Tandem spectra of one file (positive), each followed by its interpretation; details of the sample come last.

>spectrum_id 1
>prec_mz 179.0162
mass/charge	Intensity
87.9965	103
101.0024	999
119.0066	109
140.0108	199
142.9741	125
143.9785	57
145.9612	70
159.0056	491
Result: Best ion formula, uncertain: C4H12NaO2S2+. This scan alone may not settle the call. Elutes at 35 s.

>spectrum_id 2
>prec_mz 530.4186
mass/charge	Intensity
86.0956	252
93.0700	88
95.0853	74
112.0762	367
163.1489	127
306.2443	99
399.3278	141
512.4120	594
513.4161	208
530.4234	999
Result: Best ion formula, uncertain: C33H56NO4+. Confidence 0.53. Elutes at 309 s.
Peak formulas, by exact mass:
- 530.4234 C33H56NO4+ precursor
- 512.4120 C33H54NO3+ (H2O lost)
- 399.3278 C27H43O2+
- 306.2443 C19H32NO2+
- 163.1489 C12H19+
- 112.0762 C6H10NO+
- 95.0853 C7H11+
- 93.0700 C7H9+
- 86.0956 C5H12N+

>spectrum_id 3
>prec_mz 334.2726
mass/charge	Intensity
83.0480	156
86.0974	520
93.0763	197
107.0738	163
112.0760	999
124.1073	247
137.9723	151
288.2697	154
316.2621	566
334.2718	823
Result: Best ion formula, uncertain: C21H36NO2+. Confidence 0.80. Elutes at 243 s.
Peak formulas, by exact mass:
- 334.2718 C21H36NO2+ precursor
- 316.2621 C21H34NO+ (H2O lost)
- 288.2697 C20H34N+ (CH2O2 lost)
- 112.0760 C6H10NO+
- 86.0974 C5H12N+
- 83.0480 C5H7O+

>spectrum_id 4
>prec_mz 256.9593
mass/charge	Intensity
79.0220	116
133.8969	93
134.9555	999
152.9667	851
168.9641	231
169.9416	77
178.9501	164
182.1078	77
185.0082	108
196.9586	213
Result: Likely inorganic or metal-containing ion. Confidence 0.80. Elutes at 481 s.

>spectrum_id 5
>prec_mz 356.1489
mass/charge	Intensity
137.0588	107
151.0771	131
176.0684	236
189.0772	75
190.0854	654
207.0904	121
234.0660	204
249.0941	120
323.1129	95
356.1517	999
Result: Best ion formula, uncertain: C20H22NO5+. Confidence 0.54. Elutes at 124 s.
Peak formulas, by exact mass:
- 356.1517 C20H22NO5+ precursor
- 190.0854 C11H12NO2+
- 189.0772 C8H13O5+
- 151.0771 C9H11O2+
- 137.0588 C8H9O2+

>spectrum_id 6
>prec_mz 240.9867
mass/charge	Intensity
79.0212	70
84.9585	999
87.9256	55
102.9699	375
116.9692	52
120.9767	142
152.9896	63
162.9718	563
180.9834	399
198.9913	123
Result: Likely inorganic or metal-containing ion. Confidence 0.80. Elutes at 475 s.

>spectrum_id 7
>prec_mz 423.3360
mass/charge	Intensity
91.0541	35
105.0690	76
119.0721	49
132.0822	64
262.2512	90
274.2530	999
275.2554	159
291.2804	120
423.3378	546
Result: Best ion formula, uncertain: C28H43N2O+. Confidence 0.66. Elutes at 241 s.
Peak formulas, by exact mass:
- 423.3378 C28H43N2O+ precursor
- 291.2804 C19H35N2+
- 274.2530 C19H32N+
- 262.2512 C18H32N+
- 132.0822 C9H10N+
- 105.0690 C8H9+

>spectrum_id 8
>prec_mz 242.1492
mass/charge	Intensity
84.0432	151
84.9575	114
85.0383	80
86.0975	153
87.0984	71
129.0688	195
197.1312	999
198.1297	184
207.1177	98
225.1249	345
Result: Ion formula C11H20N3O3+; adduct and structure open. Much of the strong signal is not assigned to this ion. Elutes at 90 s.

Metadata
Instrument: Maxis II HD Bruker q-TOF
Material: 4,5-dihydroxy-10-methyloxecane-2,7-dione
Run type: standard
Title: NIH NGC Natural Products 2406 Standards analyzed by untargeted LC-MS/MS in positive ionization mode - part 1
